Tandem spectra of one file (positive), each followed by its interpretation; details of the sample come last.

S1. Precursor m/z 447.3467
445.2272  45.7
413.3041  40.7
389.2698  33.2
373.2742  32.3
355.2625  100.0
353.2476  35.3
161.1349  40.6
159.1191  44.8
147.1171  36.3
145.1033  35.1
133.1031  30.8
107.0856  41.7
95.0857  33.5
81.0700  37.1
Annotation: Best ion formula, uncertain: C28H47O4+. A better scan would help confirm this. Some main peaks are unassigned, so the spectrum may be mixed. RT = 260 s

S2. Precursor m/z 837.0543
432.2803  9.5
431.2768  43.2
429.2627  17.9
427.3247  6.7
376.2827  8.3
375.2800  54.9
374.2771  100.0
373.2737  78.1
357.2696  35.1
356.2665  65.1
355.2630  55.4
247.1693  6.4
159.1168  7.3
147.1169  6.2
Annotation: Low-mass fragments fit 159.1168 C12H15+, 147.1169 C11H15+. No formula scored well. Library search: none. RT = 260 s

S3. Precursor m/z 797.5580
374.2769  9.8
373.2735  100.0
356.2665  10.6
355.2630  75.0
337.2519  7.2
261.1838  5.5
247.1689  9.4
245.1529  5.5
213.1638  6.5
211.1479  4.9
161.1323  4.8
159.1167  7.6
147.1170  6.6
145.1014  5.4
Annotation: Low-mass fragments fit 159.1167 C12H15+, 147.1170 C11H15+, 145.1014 C11H13+. No formula scored well. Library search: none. RT = 262 s

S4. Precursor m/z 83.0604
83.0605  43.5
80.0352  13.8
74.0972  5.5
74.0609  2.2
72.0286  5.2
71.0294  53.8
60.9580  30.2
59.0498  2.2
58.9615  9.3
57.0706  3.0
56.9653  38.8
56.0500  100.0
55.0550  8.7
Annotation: Ion formula C4H7N2+; adduct and structure open. A better scan would help confirm this. RT = 262 s

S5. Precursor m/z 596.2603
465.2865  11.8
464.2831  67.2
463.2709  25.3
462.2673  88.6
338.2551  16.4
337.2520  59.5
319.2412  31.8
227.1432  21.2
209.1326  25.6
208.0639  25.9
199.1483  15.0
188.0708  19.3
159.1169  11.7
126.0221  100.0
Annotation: Low-mass fragments fit 159.1169 C12H15+. No formula scored well. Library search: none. RT = 263 s

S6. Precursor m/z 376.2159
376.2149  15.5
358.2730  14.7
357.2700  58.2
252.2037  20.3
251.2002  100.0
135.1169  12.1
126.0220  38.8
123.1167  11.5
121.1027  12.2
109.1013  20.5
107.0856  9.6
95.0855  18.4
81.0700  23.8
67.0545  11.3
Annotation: Low-mass fragments fit 135.1169 C10H15+, 123.1167 C9H15+, 109.1013 C8H13+, 107.0856 C8H11+, 95.0855 C7H11+, 81.0700 C6H9+, 67.0545 C5H7+. No formula scored well. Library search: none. RT = 263 s

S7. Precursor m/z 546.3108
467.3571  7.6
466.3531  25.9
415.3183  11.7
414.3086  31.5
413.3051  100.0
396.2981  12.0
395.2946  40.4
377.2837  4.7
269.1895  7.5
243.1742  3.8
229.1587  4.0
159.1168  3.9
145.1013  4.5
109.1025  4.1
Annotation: Best ion formula, uncertain: C27H48NO8S+. A better scan would help confirm this. RT = 264 s

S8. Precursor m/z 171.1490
171.1492  100.0 precursor
150.0143  36.8
148.9772  15.0
132.0053  5.7
130.9680  4.8
125.9633  4.8
122.0194  19.4
89.0710  82.6 C3H9N2O+ (loss of C6H10)
88.9536  4.3
86.0974  5.2 C5H12N+ (loss of C4H7NO)
83.0856  17.2 C6H11+ (loss of C3H8N2O)
72.0446  63.5 C3H6NO+ (loss of C6H13N)
69.0707  4.8 C5H9+
55.0547  6.3 C4H7+
Annotation: [M+H]+ of C9H18N2O; best candidate, uncertain: 3-Cyclohexyl-1,1-dimethylurea, CN(C)C(=O)NC1CCCCC1. Class: Organic carbonic acids and derivatives. RT = 265 s.
Possible structures for C9H18N2O [M+H]+ (probability): 3-Cyclohexyl-1,1-dimethylurea, CN(C)C(=O)NC1CCCCC1: 0.63; other: 0.37

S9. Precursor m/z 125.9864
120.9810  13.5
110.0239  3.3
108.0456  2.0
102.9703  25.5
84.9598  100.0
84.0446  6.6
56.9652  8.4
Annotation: Likely calcium adduct ion: CaC3H4NO2+. RT = 266 s

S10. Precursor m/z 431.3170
415.3206  31.3
414.3087  43.4
413.3052  100.0 C27H41O3+ (loss of H2O)
395.2946  46.7 C27H39O2+ (loss of 2 H2O)
161.1323  19.8 C12H17+
159.1190  27.2
147.1191  22.6
145.1015  21.4 C11H13+
137.0460  40.6
121.1012  20.7 C9H13+
109.1025  20.2
107.0856  22.7 C8H11+
95.0855  29.9 C7H11+
81.0700  22.7 C6H9+
Annotation: Ion formula C27H43O4+; adduct and structure open. A better scan would help confirm this. RT = 267 s

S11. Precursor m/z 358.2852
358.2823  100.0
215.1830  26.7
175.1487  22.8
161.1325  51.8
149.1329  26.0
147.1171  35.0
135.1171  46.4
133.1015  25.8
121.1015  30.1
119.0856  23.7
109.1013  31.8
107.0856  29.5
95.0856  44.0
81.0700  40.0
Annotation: Low-mass fragments fit 161.1325 C12H17+, 149.1329 C11H17+, 147.1171 C11H15+, 135.1171 C10H15+, 133.1015 C10H13+, 121.1015 C9H13+, 119.0856 C9H11+, 109.1013 C8H13+, 107.0856 C8H11+, 95.0856 C7H11+, 81.0700 C6H9+. Candidate ion formulas, none certain: C22H36N3O+ (83% of fragment height). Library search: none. RT = 267 s

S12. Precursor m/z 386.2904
386.2901  100.0 precursor
369.2422  15.4
263.2002  13.0
183.1773  19.4
165.1639  20.0 C12H21+
126.0221  12.7
109.1013  49.3 C8H13+
97.1014  9.3 C7H13+
95.0856  68.2 C7H11+
85.0285  15.1 C4H5O2+
83.0857  21.9 C6H11+
81.0700  21.5 C6H9+
67.0546  14.9 C5H7+
60.0812  17.6 C3H10N+
Annotation: Best ion formula, uncertain: C21H40NO5+. RT = 268 s

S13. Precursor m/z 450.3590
416.3246  21.8
415.3208  70.8 C27H43O3+ (loss of H2O + NH3)
398.3133  35.6
397.3101  100.0 C27H41O2+ (loss of 2 H2O + NH3)
215.1797  13.2 C16H23+
161.1348  10.6
159.1168  13.7 C12H15+
145.1015  14.4 C11H13+
135.1172  12.7 C10H15+
133.1014  11.2 C10H13+
109.1025  12.0
107.0857  12.8 C8H11+
95.0865  18.4 C7H11+
81.0700  11.9 C6H9+
Annotation: Likely formula C27H44O4 ([M+NH4]+, ion C27H48NO4+). Class: Steroids and steroid derivatives. RT = 269 s.
Possible structures for C27H44O4 [M+NH4]+ (probability): 3beta,7alpha-Dihydroxy-5-cholestenoate, CC(CCCC(C)C1CCC2C3C(O)C=C4CC(O)CCC4(C)C3CCC12C)C(=O)O: 0.17; CC(CCCC(C)C1CCC2C3=CCC4CC(O)CCC4(C)C3CC(O)C21C)C(=O)O (in silico): 0.03; other: 0.80

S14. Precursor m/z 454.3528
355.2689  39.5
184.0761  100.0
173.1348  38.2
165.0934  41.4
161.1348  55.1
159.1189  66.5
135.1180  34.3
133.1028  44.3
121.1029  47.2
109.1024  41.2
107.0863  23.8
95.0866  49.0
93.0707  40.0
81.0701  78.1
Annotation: Low-mass fragments fit 107.0863 C8H11+, 93.0707 C7H9+, 81.0701 C6H9+. No formula scored well. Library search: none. RT = 270 s

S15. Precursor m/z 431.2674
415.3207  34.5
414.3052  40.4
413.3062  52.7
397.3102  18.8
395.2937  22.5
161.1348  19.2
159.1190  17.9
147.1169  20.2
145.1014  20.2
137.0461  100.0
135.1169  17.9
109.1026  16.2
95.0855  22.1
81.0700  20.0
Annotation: Low-mass fragments fit 147.1169 C11H15+, 145.1014 C11H13+, 135.1169 C10H15+, 95.0855 C7H11+, 81.0700 C6H9+. No formula scored well. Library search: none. RT = 270 s

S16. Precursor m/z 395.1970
395.1969  35.3 precursor
290.1575  18.3
289.1538  100.0 C16H21N2O3+
288.1466  9.4
272.1315  10.7 C19H16N2+•
271.1447  10.0 C16H19N2O2+
229.1338  26.5 C14H17N2O+
159.1189  9.9
157.1035  10.4
109.1013  8.4 C8H13+
107.0867  8.0
107.0492  23.7 C7H7O+
95.0856  10.4 C7H11+
81.0700  17.5 C6H9+
Annotation: Likely formula C23H26N2O4 ([M+H]+, ion C23H27N2O4+). A better scan would help confirm this. RT = 272 s

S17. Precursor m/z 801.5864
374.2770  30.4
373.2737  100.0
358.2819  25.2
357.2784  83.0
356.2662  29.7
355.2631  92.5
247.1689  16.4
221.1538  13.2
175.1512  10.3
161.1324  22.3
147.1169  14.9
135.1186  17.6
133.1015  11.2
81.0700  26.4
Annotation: Low-mass fragments fit 161.1324 C12H17+, 147.1169 C11H15+, 133.1015 C10H13+, 81.0700 C6H9+. No formula scored well. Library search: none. RT = 272 s

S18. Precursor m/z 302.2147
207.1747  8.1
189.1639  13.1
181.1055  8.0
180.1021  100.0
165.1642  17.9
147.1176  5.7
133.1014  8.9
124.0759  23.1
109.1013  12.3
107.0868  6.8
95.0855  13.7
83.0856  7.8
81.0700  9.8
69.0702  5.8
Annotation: Best ion formula, uncertain: C16H32NO2S+. A better scan would help confirm this. Some main peaks are unassigned, so the spectrum may be mixed. RT = 272 s

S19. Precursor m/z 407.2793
407.2801  33.7 precursor
373.2738  30.7
371.2579  38.5 C24H35O3+ (loss of 2 H2O)
355.2628  95.1
354.2512  28.1
353.2472  100.0 C24H33O2+ (loss of 3 H2O)
343.2629  26.5 C23H35O2+ (loss of CH2O2 + H2O)
335.2361  41.8 C24H31O+ (loss of H8O4)
213.1673  29.5
159.1167  25.2 C12H15+
126.0221  28.1
107.0855  29.1 C8H11+
95.0855  40.2 C7H11+
81.0700  28.9 C6H9+
Annotation: Likely formula C24H38O5 ([M+H]+, ion C24H39O5+). RT = 273 s.
Possible structures for C24H38O5 [M+H]+ (probability): 3-Dehydrocholic acid, CC(CCC(=O)O)C1CCC2C3C(O)CC4CC(=O)CCC4(C)C3CC(O)C12C: 0.18; 6alpha,7alpha-Dihydroxy-3-oxo-5beta-cholan-24-oic Acid, CC(CCC(=O)O)C1CCC2C3C(O)C(O)C4CC(=O)CCC4(C)C3CCC12C: 0.08; CC(CCC(=O)O)C1CCC2C3C(O)CC4CC(O)CCC4(C)C3C(=O)CC12C: 0.04; CC(CCC(=O)O)C1CC(=O)C2C3CCC4CC(O)CCC4(C)C3CC(O)C12C: 0.03; other: 0.67

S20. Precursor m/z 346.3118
346.3100  100.0 precursor
287.2039  3.6
285.2003  6.1
256.2673  9.4
254.2479  24.9 C16H32NO+ (loss of C7H8)
180.1044  7.6
121.1027  7.0
107.0862  3.2 C8H11+
95.0866  7.0
92.0581  3.0
91.0542  55.7 C7H7+
81.0705  5.6 C6H9+
69.0707  3.2 C5H9+
58.0656  21.2 C3H8N+
Annotation: Tentatively CC(=O)CCCCCCCCCCCC[N+](C)(C)Cc1ccccc1 or a related isomer (C23H40NO, [M]+). RT = 274 s.
Possible structures for C23H40NO [M]+ (probability): CC(=O)CCCCCCCCCCCC[N+](C)(C)Cc1ccccc1: 0.66; other: 0.34

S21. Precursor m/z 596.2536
464.2826  8.5
463.2706  4.1
462.2674  12.0 C22H40NO9+
337.2519  9.0 C24H33O+
319.2414  4.6 C24H31+
305.1841  5.4
304.1727  6.6
303.1694  13.5
227.1433  3.3
209.1325  3.6
208.0638  3.7
181.1053  16.0
180.1020  100.0 C10H14NO2+
126.0220  13.6 C2H8NO3S+
Annotation: Best ion formula, uncertain: C26H46NO10S2+. RT = 274 s

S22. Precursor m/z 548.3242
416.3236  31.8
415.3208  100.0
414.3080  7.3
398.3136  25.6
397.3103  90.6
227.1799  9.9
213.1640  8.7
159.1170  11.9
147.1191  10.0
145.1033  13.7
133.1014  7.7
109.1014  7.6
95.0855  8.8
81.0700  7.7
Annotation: Likely formula C27H46O8S ([M+NH4]+, ion C27H50NO8S+). RT = 275 s

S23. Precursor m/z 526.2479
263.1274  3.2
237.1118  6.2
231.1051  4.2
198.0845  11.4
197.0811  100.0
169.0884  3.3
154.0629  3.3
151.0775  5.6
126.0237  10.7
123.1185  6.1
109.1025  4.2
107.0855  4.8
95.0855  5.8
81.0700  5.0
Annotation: Low-mass fragments fit 95.0855 C7H11+, 81.0700 C6H9+. No formula scored well. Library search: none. RT = 277 s

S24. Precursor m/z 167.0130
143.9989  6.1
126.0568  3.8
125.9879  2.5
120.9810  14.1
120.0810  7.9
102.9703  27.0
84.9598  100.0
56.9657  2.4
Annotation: Reads as inorganic or metal-containing ion. RT = 277 s

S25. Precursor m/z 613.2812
498.2893  16.2 C23H48NO6S2+
481.2811  11.5
480.2784  30.7 C22H42NO10+
463.2709  31.1
462.2673  100.0 C22H40NO9+
338.2560  11.7
337.2520  50.6
319.2414  23.4
227.1432  16.3 C16H19O+
213.1644  9.2 C16H21+
209.1326  16.2
208.0637  11.3 C7H14NO4S+
199.1483  7.9 C15H19+
126.0221  43.4 C2H8NO3S+
Annotation: Tentatively 3-Sulfocholyltaurine, CC(CCC(=O)NCCS(=O)(=O)O)C1CCC2C3C(O)CC4CC(OS(=O)(=O)O)CCC4(C)C3CC(O)C12C or a related isomer (C26H45NO10S2, [M+NH4]+). Class: Steroids and steroid derivatives. RT = 278 s.
Possible structures for C26H45NO10S2 [M+NH4]+ (probability): 3-Sulfocholyltaurine, CC(CCC(=O)NCCS(=O)(=O)O)C1CCC2C3C(O)CC4CC(OS(=O)(=O)O)CCC4(C)C3CC(O)C12C: 0.28; CC(CCC(=O)NCCS(=O)(=O)O)C1CCC2C3C(OS(=O)(=O)O)CC4CC(O)CCC4(C)C3CC(O)C12C: 0.14; CC(CCC(=O)NCCS(=O)(=O)O)C1CCC2C3C(O)CC4CC(O)CCC4(C)C3CC(OS(=O)(=O)O)C12C (in silico): 0.03; other: 0.55

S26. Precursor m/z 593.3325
478.2625  11.2 C32H34N2O2+•
468.2493  3.4
460.2518  7.0
344.1718  6.0
343.1659  3.6
335.2364  13.3 C24H31O+
317.2258  3.4
304.1725  8.1
303.1694  45.5 C17H23N2O3+
208.0671  4.5
181.1053  9.2
180.1020  100.0 C10H14NO2+
126.0221  14.1
124.0759  8.5 C7H10NO+
Annotation: [M+H]+ of C33H44N4O6; best candidate, uncertain: Urobilinogen, CCC1=C(C)C(Cc2[nH]c(Cc3[nH]c(CC4NC(=O)C(C)=C4CC)c(C)c3CCC(=O)O)c(CCC(=O)O)c2C)NC1=O. Class: Tetrapyrroles and derivatives. RT = 279 s.
Possible structures for C33H44N4O6 [M+H]+ (probability): Urobilinogen, CCC1=C(C)C(Cc2[nH]c(Cc3[nH]c(CC4NC(=O)C(C)=C4CC)c(C)c3CCC(=O)O)c(CCC(=O)O)c2C)NC1=O: 0.61; CCC1=C(C)C(Cc2[nH]c(Cc3[nH]c(CC4NC(=O)C(CC)=C4C)c(C)c3CCC(=O)O)c(CCC(=O)O)c2C)NC1=O: 0.09; other: 0.30

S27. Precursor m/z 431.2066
415.2704  9.6
414.3078  3.5
413.3051  7.5
297.1324  3.9
137.0460  33.9
134.0683  10.8
133.0649  100.0 C9H9O+
129.0565  3.8
119.0859  3.4
111.0454  4.0
107.0856  4.0 C8H11+
95.0855  3.7
81.0337  3.4
69.0338  4.2 C4H5O+
Annotation: Best ion formula, uncertain: C24H31O7+. A better scan would help confirm this. RT = 279 s

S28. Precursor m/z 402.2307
402.2303  17.7 precursor
278.2188  22.9
277.2153  100.0 C18H29O2+
135.1169  23.5 C10H15+
133.1012  10.2 C10H13+
126.0220  66.7 C2H8NO3S+
121.1012  31.7 C9H13+
109.1011  13.2 C8H13+
107.0854  15.4 C8H11+
95.0854  22.7 C7H11+
93.0698  18.3 C7H9+
81.0699  25.3 C6H9+
79.0543  9.5 C6H7+
67.0545  17.8 C5H7+
Annotation: A weak lead: FA 18:3;O amide of taurine, C20H35NO5S, [M+H]+. RT = 280 s

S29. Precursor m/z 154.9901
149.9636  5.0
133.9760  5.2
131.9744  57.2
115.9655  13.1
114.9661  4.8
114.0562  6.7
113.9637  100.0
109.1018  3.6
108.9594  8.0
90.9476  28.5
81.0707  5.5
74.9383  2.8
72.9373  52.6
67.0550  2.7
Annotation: Reads as inorganic or metal-containing ion. RT = 281 s

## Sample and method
Species: Mus musculus
Instrument: Q-Exactive
Preparation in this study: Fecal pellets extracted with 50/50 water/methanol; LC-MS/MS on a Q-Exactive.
Sample metadata: setting: On counter; material: feces; medium: high-fat diet; dose: 8 weeks; extract: 50/50 water/methanol; genotype: LDLR knockout; cage: 3; latitude and longitude as deposited: 32.84 N, 117.26 W; time: collection 6; treatment: room air control
Project: Mouse Fecal Metabolites
